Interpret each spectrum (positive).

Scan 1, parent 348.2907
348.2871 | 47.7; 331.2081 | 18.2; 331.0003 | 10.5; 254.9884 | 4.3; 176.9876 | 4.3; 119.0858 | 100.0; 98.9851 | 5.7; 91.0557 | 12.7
Tentative composition C22H38NO2+. A better scan would help confirm this. Retention 115 s.
Annotated peaks: m/z 119.0858 C9H11+; m/z 348.2871 C22H38NO2+ (precursor)

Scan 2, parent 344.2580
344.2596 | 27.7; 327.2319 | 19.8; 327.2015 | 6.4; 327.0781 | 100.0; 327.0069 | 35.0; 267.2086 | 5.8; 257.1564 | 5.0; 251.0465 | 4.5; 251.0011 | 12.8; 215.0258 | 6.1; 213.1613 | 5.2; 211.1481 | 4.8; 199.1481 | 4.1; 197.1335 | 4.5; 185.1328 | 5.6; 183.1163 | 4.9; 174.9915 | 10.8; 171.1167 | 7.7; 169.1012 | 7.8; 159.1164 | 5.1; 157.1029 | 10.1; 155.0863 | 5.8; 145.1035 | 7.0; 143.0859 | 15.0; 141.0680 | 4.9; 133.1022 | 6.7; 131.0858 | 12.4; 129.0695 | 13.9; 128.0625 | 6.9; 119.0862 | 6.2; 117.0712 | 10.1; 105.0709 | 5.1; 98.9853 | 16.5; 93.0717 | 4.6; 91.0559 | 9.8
Tentative composition C22H34NO2+. Some main peaks are unassigned, so the spectrum may be mixed. Retention 121 s.

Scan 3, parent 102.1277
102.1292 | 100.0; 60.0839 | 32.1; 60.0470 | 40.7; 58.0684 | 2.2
Tentative composition C6H16N+. Retention 123 s.

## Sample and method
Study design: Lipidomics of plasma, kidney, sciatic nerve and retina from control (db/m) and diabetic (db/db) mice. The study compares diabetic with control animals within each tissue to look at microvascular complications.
Sample: run type: pooled QC
Project: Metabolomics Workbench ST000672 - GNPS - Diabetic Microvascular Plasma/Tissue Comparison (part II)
